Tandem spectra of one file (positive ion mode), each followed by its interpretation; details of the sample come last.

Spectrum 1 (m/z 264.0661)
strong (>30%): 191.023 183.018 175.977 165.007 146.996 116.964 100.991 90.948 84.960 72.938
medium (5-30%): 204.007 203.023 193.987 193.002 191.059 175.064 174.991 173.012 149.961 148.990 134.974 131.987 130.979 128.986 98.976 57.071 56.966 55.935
Probably not a sample metabolite as such: iron adduct ion, FeC10H19NO2Na+. Confidence 0.86. It comes off at 1274 s.

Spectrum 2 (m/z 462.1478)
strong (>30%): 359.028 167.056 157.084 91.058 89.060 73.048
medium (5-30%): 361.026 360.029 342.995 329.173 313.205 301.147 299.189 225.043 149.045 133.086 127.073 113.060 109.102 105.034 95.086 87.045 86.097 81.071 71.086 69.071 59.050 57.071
Reads as siloxane background ion. Confidence 0.95. It comes off at 1274 s.

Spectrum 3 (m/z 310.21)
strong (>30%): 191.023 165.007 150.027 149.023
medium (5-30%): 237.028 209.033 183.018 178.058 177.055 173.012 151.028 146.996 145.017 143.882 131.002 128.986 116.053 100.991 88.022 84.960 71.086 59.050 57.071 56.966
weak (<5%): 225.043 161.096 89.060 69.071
Fragments with one fitting formula: 71.086 C5H11+, 59.050 C3H7O+, 57.071 C4H9+. It comes off at 1274 s.

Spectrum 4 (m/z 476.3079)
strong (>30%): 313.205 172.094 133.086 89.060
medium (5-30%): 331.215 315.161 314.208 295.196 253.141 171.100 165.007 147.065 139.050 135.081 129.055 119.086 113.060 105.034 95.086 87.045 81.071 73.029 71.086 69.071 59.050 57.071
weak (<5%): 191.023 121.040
Fragments with one fitting formula: 139.050 C6H7N2O2+, 135.081 C9H11O+, 133.086 C6H13O3+, 129.055 C6H9O3+, 119.086 C9H11+, 113.060 C6H9O2+, 95.086 C7H11+, 89.060 C4H9O2+, 87.045 C4H7O2+, 81.071 C6H9+, 73.029 C3H5O2+, 71.086 C5H11+, 69.071 C5H9+, 59.050 C3H7O+. Possible markers: 133.086 (polyethylene glycol unit), 89.060 (polyethylene glycol unit). It comes off at 1274 s.

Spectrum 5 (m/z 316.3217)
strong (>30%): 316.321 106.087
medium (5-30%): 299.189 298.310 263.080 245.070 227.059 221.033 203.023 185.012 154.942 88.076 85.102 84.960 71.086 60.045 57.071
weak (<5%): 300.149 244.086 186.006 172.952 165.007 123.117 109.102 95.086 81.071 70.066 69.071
Fragments with one fitting formula: 109.102 C8H13+, 106.087 C4H12NO2+, 95.086 C7H11+, 88.076 C4H10NO+, 85.102 C6H13+, 81.071 C6H9+, 71.086 C5H11+, 70.066 C4H8N+, 69.071 C5H9+, 60.045 C2H6NO+, 57.071 C4H9+. Possible markers: 70.066 (proline immonium). It comes off at 1275 s.

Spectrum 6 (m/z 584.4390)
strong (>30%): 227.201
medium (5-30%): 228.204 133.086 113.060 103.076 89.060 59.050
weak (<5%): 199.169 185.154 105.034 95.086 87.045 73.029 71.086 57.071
Fragments with one fitting formula: 133.086 C6H13O3+, 113.060 C6H9O2+, 103.076 C5H11O2+, 89.060 C4H9O2+, 59.050 C3H7O+. Possible markers: 89.060 (polyethylene glycol unit). It comes off at 1275 s.

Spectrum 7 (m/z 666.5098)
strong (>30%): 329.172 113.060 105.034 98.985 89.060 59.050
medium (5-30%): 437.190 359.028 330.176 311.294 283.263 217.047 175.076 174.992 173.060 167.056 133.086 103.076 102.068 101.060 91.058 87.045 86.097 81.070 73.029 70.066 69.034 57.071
Fragments with one fitting formula: 133.086 C6H13O3+, 113.060 C6H9O2+, 103.076 C5H11O2+, 101.060 C5H9O2+, 89.060 C4H9O2+, 87.045 C4H7O2+, 86.097 C5H12N+, 81.070 C6H9+, 73.029 C3H5O2+, 70.066 C4H8N+, 69.034 C4H5O+, 59.050 C3H7O+, 57.071 C4H9+. Possible markers: 133.086 (polyethylene glycol unit), 89.060 (polyethylene glycol unit). It comes off at 1275 s.

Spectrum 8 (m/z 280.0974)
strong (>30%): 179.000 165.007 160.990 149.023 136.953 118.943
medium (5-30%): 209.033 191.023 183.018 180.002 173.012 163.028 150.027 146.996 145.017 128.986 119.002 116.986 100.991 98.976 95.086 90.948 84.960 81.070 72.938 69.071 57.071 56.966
Fragments with one fitting formula: 95.086 C7H11+, 81.070 C6H9+, 69.071 C5H9+, 57.071 C4H9+. It comes off at 1275 s.

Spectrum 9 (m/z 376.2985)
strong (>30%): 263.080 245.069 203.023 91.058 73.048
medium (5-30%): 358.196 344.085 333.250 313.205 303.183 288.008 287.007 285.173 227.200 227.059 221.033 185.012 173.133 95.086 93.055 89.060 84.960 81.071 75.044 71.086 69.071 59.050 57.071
Fragments with one fitting formula: 173.133 C13H17+, 95.086 C7H11+, 93.055 C3H9O3+, 89.060 C4H9O2+, 81.071 C6H9+, 75.044 C3H7O2+, 71.086 C5H11+, 69.071 C5H9+, 59.050 C3H7O+, 57.071 C4H9+. Possible markers: 89.060 (polyethylene glycol unit). It comes off at 1276 s.

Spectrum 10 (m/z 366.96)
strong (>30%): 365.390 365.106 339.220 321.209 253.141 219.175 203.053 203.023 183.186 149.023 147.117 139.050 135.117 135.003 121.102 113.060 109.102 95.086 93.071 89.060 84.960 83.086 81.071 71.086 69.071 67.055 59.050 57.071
Fragments with one fitting formula: 147.117 C11H15+, 139.050 C6H7N2O2+, 135.117 C10H15+, 121.102 C9H13+, 113.060 C6H9O2+, 109.102 C8H13+, 95.086 C7H11+, 93.071 C7H9+, 89.060 C4H9O2+, 83.086 C6H11+, 81.071 C6H9+, 71.086 C5H11+, 69.071 C5H9+, 67.055 C5H7+, 59.050 C3H7O+. Possible markers: 89.060 (polyethylene glycol unit). It comes off at 1276 s.

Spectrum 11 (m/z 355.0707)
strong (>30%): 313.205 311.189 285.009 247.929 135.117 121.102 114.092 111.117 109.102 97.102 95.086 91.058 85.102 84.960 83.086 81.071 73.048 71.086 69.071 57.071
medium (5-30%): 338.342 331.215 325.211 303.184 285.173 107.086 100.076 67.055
Fragments with one fitting formula: 135.117 C10H15+, 121.102 C9H13+, 114.092 C6H12NO+, 111.117 C8H15+, 109.102 C8H13+, 107.086 C8H11+, 100.076 C5H10NO+, 97.102 C7H13+, 95.086 C7H11+, 85.102 C6H13+, 83.086 C6H11+, 81.071 C6H9+, 71.086 C5H11+, 69.071 C5H9+, 67.055 C5H7+. It comes off at 1276 s.

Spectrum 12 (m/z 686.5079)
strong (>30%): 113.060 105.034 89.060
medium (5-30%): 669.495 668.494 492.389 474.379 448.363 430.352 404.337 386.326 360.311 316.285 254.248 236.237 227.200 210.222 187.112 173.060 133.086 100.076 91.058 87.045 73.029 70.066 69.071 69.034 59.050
Fragments with one fitting formula: 133.086 C6H13O3+, 113.060 C6H9O2+, 100.076 C5H10NO+, 89.060 C4H9O2+, 87.045 C4H7O2+, 73.029 C3H5O2+, 70.066 C4H8N+, 69.071 C5H9+, 69.034 C4H5O+, 59.050 C3H7O+. Possible markers: 133.086 (polyethylene glycol unit), 89.060 (polyethylene glycol unit). It comes off at 1276 s.

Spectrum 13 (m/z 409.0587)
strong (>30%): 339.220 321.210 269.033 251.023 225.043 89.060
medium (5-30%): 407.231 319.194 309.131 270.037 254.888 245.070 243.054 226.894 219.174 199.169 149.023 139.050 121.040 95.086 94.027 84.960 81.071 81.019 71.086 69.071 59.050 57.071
Fragments with one fitting formula: 139.050 C6H7N2O2+, 95.086 C7H11+, 89.060 C4H9O2+, 81.071 C6H9+, 71.086 C5H11+, 69.071 C5H9+, 59.050 C3H7O+. Possible markers: 89.060 (polyethylene glycol unit). It comes off at 1276 s.

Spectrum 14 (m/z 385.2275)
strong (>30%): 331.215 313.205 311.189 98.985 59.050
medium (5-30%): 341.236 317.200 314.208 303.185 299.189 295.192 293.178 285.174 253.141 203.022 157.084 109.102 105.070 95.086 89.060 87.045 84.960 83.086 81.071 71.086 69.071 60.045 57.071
Fragments with one fitting formula: 109.102 C8H13+, 105.070 C8H9+, 95.086 C7H11+, 89.060 C4H9O2+, 87.045 C4H7O2+, 83.086 C6H11+, 81.071 C6H9+, 71.086 C5H11+, 69.071 C5H9+, 60.045 C2H6NO+, 59.050 C3H7O+. Possible markers: 89.060 (polyethylene glycol unit). It comes off at 1276 s.

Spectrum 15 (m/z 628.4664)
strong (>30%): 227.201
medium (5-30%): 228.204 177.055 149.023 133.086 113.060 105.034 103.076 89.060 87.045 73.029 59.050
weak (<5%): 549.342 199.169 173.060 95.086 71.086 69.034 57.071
Fragments with one fitting formula: 133.086 C6H13O3+, 113.060 C6H9O2+, 103.076 C5H11O2+, 89.060 C4H9O2+, 87.045 C4H7O2+, 73.029 C3H5O2+, 59.050 C3H7O+. Possible markers: 89.060 (polyethylene glycol unit). It comes off at 1276 s.

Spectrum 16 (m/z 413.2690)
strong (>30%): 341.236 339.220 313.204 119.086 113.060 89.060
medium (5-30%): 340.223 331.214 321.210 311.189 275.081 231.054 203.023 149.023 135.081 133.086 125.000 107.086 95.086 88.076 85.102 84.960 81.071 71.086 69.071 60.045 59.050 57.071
Fragments with one fitting formula: 133.086 C6H13O3+, 119.086 C9H11+, 113.060 C6H9O2+, 107.086 C8H11+, 95.086 C7H11+, 89.060 C4H9O2+, 88.076 C4H10NO+, 85.102 C6H13+, 81.071 C6H9+, 71.086 C5H11+, 69.071 C5H9+, 60.045 C2H6NO+, 59.050 C3H7O+. Possible markers: 133.086 (polyethylene glycol unit), 89.060 (polyethylene glycol unit). It comes off at 1276 s.

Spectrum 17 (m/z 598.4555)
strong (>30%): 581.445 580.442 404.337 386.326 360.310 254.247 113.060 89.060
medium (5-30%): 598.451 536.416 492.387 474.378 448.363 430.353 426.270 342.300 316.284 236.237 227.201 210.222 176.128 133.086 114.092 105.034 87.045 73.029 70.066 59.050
Fragments with one fitting formula: 114.092 C6H12NO+, 113.060 C6H9O2+, 89.060 C4H9O2+, 87.045 C4H7O2+, 73.029 C3H5O2+, 70.066 C4H8N+, 59.050 C3H7O+. Possible markers: 89.060 (polyethylene glycol unit), 70.066 (proline immonium). It comes off at 1277 s.

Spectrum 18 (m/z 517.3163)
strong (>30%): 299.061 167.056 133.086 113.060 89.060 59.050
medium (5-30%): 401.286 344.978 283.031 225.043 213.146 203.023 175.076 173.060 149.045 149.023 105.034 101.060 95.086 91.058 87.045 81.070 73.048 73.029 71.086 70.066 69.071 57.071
Fragments with one fitting formula: 149.045 C5H9O5+, 133.086 C6H13O3+, 113.060 C6H9O2+, 101.060 C5H9O2+, 95.086 C7H11+, 89.060 C4H9O2+, 87.045 C4H7O2+, 81.070 C6H9+, 73.029 C3H5O2+, 70.066 C4H8N+, 69.071 C5H9+, 59.050 C3H7O+. Possible markers: 133.086 (polyethylene glycol unit), 89.060 (polyethylene glycol unit). It comes off at 1277 s.

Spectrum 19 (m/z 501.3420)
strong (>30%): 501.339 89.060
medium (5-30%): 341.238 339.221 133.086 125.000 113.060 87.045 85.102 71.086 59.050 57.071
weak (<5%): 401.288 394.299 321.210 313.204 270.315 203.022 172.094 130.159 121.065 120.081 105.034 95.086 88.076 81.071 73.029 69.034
Fragments with one fitting formula: 133.086 C6H13O3+, 130.159 C8H20N+, 121.065 C8H9O+, 120.081 C8H10N+, 113.060 C6H9O2+, 95.086 C7H11+, 89.060 C4H9O2+, 88.076 C4H10NO+, 87.045 C4H7O2+, 85.102 C6H13+, 81.071 C6H9+, 73.029 C3H5O2+, 71.086 C5H11+, 69.034 C4H5O+, 59.050 C3H7O+, 57.071 C4H9+. Possible markers: 133.086 (polyethylene glycol unit), 89.060 (polyethylene glycol unit). It comes off at 1277 s.

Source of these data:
Sample origin: Theonella swinhoei
Acquired on: Q Exactive
Preparation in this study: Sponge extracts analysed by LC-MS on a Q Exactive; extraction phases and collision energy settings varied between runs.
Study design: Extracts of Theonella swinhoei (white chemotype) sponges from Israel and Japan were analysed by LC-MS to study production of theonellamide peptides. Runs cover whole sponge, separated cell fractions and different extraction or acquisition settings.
Study: Theonella swinhoei (white chemotype)
